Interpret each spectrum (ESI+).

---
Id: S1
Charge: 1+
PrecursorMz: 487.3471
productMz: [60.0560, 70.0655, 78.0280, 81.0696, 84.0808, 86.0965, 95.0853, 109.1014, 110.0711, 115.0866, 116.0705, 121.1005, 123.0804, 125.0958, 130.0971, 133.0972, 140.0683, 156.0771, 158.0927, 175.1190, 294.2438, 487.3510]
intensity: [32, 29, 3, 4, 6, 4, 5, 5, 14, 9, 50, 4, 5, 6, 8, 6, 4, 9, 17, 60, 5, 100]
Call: Small ions: 133.0972 C5H13N2O2+, 130.0971 C5H12N3O+, 125.0958 C8H13O+, 123.0804 C8H11O+, 121.1005 C9H13+, 116.0705 C5H10NO2+, 115.0866 C5H11N2O+, 110.0711 C5H8N3+, 109.1014 C8H13+, 95.0853 C7H11+, 86.0965 C5H12N+, 84.0808 C5H10N+, 81.0696 C6H9+, 70.0655 C4H8N+. Commonly read as 110.0711 (histidine immonium), 70.0655 (proline immonium), though other structures fit. RT = 3.5 min

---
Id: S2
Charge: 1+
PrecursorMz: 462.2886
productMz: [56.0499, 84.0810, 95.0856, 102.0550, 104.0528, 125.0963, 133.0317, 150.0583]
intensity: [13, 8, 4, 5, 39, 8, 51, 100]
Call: Ion formula probably C23H44NO6S+. RT = 3.5 min.
Peak formulas, by exact mass: 56.0499: C3H6N+; 84.0810: C5H10N+; 95.0856: C7H11+; 102.0550: C4H8NO2+; 104.0528: C4H10NS+; 125.0963: C8H13O+; 133.0317: C5H9O2S+; 150.0583: C5H12NO2S+

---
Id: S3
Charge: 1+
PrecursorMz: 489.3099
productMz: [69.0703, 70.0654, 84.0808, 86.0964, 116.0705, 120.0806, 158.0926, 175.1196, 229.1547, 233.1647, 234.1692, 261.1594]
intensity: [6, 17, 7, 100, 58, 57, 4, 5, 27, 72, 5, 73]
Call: Ranked ion formulas (unconfirmed): C31H41N2O3+ 0.67. The first would be C31H40N2O3 as [M+H]+. Under C31H41N2O3+: main product ions: 261.1594 C15H21N2O2+, 233.1647 C14H21N2O+, 229.1547 C11H21N2O3+, 120.0806 C8H10N+, 116.0705 C5H10NO2+, 86.0964 C5H12N+, 84.0808 C5H10N+, 70.0654 C4H8N+, 69.0703 C5H9+. RT = 3.5 min

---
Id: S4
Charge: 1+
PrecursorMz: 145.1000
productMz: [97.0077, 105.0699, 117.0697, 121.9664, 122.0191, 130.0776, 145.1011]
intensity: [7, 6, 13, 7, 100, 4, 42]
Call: Mass differences fit C2H4 to 117.0697. Small ions: 117.0697 C9H9+, 105.0699 C8H9+. RT = 3.5 min

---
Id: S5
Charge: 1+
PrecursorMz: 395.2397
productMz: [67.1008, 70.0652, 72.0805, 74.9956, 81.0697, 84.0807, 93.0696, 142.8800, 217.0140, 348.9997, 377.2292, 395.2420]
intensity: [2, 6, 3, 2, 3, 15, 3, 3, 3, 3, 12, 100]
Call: Ranked ion formulas (unconfirmed): C17H35N2O8+ 0.14. Mass differences fit H2O to 377.2292. Small ions: 93.0696 C7H9+, 84.0807 C5H10N+, 81.0697 C6H9+, 72.0805 C4H10N+, 70.0652 C4H8N+. Commonly read as 84.0807 (lysine or pipecolate immonium), 70.0652 (proline immonium), though other structures fit. RT = 3.5 min

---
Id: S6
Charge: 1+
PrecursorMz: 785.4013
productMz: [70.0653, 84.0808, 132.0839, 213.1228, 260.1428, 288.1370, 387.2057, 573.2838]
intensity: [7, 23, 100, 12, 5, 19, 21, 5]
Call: Likely formula C38H56N8O8S ([M+H]+, ion C38H57N8O8S+). RT = 3.6 min.
Candidates for C38H56N8O8S [M+H]+, with the chance of each: CSCCC(C(=O)NC(CCC(N)=O)C(=O)NC(C(=O)NC(Cc1c[nH]c2ccccc12)C(=O)N1CCCC1C(=O)N1CCCC1C(=O)O)C(C)C)N(C)C (in silico) 0.10; none of these 0.90
Peak formulas, by exact mass: 70.0653: C4H8N+; 84.0808: C5H10N+; 132.0839: C6H14NS+; 213.1228: C10H17N2O3+

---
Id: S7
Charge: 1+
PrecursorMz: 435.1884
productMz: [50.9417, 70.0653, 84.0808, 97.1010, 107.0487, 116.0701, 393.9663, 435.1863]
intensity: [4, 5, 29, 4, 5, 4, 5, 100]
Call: Ion formula probably C23H28N2NaO5+. This scan alone may not settle the call. RT = 3.6 min.
Candidates for C23H28N2O5 [M+Na]+, with the chance of each: CCOc1cccc(C(O)=C2C(=O)C(=O)N(CCCN(C)C)C2c2ccc(C)o2)c1 0.11; CCCOc1ccc(C(O)=C2C(=O)C(=O)N(CCCN(C)C)C2c2ccco2)cc1 0.04; CC(C)Oc1ccc(C(O)=C2C(=O)C(=O)N(CCCN(C)C)C2c2ccco2)cc1 0.04; none of these 0.81
Peak formulas, by exact mass: 70.0653: C4H8N+; 84.0808: C5H10N+; 97.1010: C7H13+; 107.0487: C7H7O+; 116.0701: C5H10NO2+; 435.1863: C23H28N2NaO5+ (precursor)

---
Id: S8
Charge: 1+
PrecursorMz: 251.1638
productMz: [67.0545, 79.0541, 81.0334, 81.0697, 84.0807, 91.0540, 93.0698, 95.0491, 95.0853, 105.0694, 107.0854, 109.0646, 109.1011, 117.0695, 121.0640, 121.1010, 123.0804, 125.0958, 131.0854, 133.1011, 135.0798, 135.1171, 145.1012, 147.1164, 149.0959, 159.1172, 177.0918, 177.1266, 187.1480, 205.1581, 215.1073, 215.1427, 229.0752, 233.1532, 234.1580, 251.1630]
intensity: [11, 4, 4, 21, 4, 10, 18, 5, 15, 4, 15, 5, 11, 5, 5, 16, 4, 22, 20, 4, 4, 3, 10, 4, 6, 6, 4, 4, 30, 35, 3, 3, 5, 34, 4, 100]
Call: Mass differences fit H2O to 233.1532, CH2O2 to 205.1581, CH2O2 + H2O to 187.1480. Small ions: 159.1172 C12H15+, 149.0959 C10H13O+, 147.1164 C11H15+, 145.1012 C11H13+, 135.1171 C10H15+, 133.1011 C10H13+, 131.0854 C10H11+, 125.0958 C8H13O+, 123.0804 C8H11O+, 121.1010 C9H13+, 117.0695 C9H9+, 109.1011 C8H13+, 109.0646 C7H9O+, 107.0854 C8H11+, 105.0694 C8H9+, 95.0853 C7H11+, 95.0491 C6H7O+, 93.0698 C7H9+, 91.0540 C7H7+, 84.0807 C5H10N+, 81.0697 C6H9+, 81.0334 C5H5O+, 79.0541 C6H7+, 67.0545 C5H7+. Commonly read as 91.0540 (benzyl or tropylium), though other structures fit. RT = 3.6 min

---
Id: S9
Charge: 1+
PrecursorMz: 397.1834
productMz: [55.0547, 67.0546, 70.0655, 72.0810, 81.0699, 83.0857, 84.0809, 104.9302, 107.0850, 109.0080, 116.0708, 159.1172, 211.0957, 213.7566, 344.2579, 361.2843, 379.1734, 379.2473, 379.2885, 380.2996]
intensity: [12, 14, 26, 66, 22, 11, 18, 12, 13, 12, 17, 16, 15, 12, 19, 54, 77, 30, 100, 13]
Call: Mass differences fit H2O to 379.1734. Small ions: 159.1172 C12H15+, 116.0708 C5H10NO2+, 107.0850 C8H11+, 84.0809 C5H10N+, 83.0857 C6H11+, 81.0699 C6H9+, 72.0810 C4H10N+, 70.0655 C4H8N+, 67.0546 C5H7+, 55.0547 C4H7+. Commonly read as 84.0809 (lysine or pipecolate immonium), 70.0655 (proline immonium), though other structures fit. RT = 3.6 min

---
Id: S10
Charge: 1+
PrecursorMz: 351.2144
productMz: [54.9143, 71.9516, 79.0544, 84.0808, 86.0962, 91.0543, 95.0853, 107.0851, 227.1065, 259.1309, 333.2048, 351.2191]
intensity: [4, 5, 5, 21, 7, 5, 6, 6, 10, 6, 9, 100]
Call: Mass differences fit H2O to 333.2048. Small ions: 107.0851 C8H11+, 95.0853 C7H11+, 91.0543 C7H7+, 86.0962 C5H12N+, 84.0808 C5H10N+, 79.0544 C6H7+. Commonly read as 91.0543 (benzyl or tropylium), 86.0962 (leucine or isoleucine immonium), 84.0808 (lysine or pipecolate immonium), though other structures fit. RT = 3.6 min

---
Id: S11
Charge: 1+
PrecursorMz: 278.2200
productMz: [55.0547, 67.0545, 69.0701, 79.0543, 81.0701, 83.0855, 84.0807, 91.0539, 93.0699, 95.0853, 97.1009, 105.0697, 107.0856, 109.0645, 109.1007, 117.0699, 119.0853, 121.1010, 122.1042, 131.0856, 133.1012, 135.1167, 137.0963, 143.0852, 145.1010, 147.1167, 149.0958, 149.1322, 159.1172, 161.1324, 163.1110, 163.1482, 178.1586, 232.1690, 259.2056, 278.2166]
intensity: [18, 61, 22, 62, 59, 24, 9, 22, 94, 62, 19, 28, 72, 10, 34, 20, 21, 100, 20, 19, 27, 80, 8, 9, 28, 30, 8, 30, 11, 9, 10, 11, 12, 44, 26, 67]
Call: Small ions: 109.1007 C8H13+, 97.1009 C7H13+, 95.0853 C7H11+, 84.0807 C5H10N+, 83.0855 C6H11+, 81.0701 C6H9+, 69.0701 C5H9+, 67.0545 C5H7+, 55.0547 C4H7+. RT = 3.6 min

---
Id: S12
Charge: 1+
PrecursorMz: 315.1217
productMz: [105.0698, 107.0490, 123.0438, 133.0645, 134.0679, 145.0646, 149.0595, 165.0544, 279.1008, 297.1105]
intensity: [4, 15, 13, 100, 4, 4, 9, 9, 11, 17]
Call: Tentatively 6-Hydroxyenterolactone, O=C1OCC(Cc2cccc(O)c2)C1Cc1cc(O)ccc1O or a related isomer (C18H18O5, [M+H]+). Class: Furanoid lignans. RT = 3.6 min.
Candidates for C18H18O5 [M+H]+, with the chance of each: 5-Hydroxyenterolactone, O=C1OCC(Cc2cccc(O)c2)C1Cc1cc(O)cc(O)c1 0.26; 4'-Hydroxyenterolactone, O=C1OCC(Cc2ccc(O)c(O)c2)C1Cc1cccc(O)c1 0.10; 4-Hydroxyenterolactone, O=C1OCC(Cc2cccc(O)c2)C1Cc1ccc(O)c(O)c1 0.08; 6'-Hydroxyenterolactone, O=C1OCC(Cc2cc(O)ccc2O)C1Cc1cccc(O)c1 0.04; 6-Hydroxyenterolactone, O=C1OCC(Cc2cccc(O)c2)C1Cc1cc(O)ccc1O 0.04; none of these 0.48
Peak formulas, by exact mass: 105.0698: C8H9+; 107.0490: C7H7O+; 123.0438: C7H7O2+; 133.0645: C9H9O+; 145.0646: C10H9O+; 149.0595: C9H9O2+; 165.0544: C9H9O3+; 279.1008: C18H15O3+ (2 H2O lost)

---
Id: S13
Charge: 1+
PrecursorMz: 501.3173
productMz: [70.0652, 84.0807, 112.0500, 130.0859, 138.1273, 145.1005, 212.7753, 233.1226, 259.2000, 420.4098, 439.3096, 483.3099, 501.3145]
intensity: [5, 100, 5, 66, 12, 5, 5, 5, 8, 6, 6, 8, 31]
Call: Small ions: 145.1005 C11H13+, 138.1273 C9H16N+, 130.0859 C6H12NO2+, 84.0807 C5H10N+. Commonly read as 84.0807 (lysine or pipecolate immonium), though other structures fit. RT = 3.6 min

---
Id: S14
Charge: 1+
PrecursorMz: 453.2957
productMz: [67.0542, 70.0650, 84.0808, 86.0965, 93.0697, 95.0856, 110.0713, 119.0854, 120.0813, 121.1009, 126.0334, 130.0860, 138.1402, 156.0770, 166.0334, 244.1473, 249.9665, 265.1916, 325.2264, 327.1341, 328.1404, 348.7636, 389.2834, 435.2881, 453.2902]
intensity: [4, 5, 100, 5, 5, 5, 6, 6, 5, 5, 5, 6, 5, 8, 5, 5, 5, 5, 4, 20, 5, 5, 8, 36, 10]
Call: Ion formula probably C24H41N2O6+. This scan alone may not settle the call. RT = 3.6 min.
Peak formulas, by exact mass: 67.0542: C5H7+; 70.0650: C4H8N+; 84.0808: C5H10N+; 86.0965: C5H12N+; 93.0697: C7H9+; 95.0856: C7H11+; 119.0854: C9H11+; 120.0813: C8H10N+; 121.1009: C9H13+; 130.0860: C6H12NO2+; 265.1916: C15H25N2O2+; 325.2264: C21H29N2O+; 453.2902: C24H41N2O6+ (precursor)

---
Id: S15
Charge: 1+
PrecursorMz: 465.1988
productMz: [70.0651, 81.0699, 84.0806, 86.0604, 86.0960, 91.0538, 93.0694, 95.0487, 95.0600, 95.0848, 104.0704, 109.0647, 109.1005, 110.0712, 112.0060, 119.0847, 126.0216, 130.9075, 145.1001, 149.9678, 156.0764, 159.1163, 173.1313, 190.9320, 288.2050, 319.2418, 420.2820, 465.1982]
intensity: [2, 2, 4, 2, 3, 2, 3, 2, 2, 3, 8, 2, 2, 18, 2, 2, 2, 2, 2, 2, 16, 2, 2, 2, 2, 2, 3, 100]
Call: Likely formula C24H30N2O6 ([M+Na]+, ion C24H30N2NaO6+). Class: Cinnamic acids and derivatives. Another ion of the same compound would help confirm this. RT = 3.6 min.
Peak formulas, by exact mass: 70.0651: C4H8N+; 81.0699: C6H9+; 84.0806: C5H10N+; 86.0604: C4H8NO+; 86.0960: C5H12N+; 91.0538: C7H7+; 93.0694: C7H9+; 95.0487: C6H7O+; 95.0600: C5H7N2+; 95.0848: C7H11+; 104.0704: C4H10NO2+; 109.0647: C7H9O+; 109.1005: C8H13+; 119.0847: C9H11+; 145.1001: C11H13+; 159.1163: C12H15+; 465.1982: C24H30N2NaO6+ (precursor)

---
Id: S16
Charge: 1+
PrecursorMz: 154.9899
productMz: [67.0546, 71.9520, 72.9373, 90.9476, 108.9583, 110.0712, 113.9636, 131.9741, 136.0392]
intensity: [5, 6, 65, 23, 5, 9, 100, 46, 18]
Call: Reads as inorganic or metal-containing ion. RT = 3.6 min

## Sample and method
Species: Mus musculus
Mass spectrometer: Q Exactive
Preparation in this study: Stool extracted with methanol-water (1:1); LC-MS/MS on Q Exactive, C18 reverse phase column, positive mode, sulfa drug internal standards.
Treatment: MV
Extract: methanol-water (1:1)
Material: stool
Strain: C57BL/6N
Latitude and longitude as deposited: 42.06 N, 87.67 W
Method: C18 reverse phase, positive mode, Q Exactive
Time: pre sleep deprivation
Sleep: sleep deprivation
Project: ONR Primary - Stool
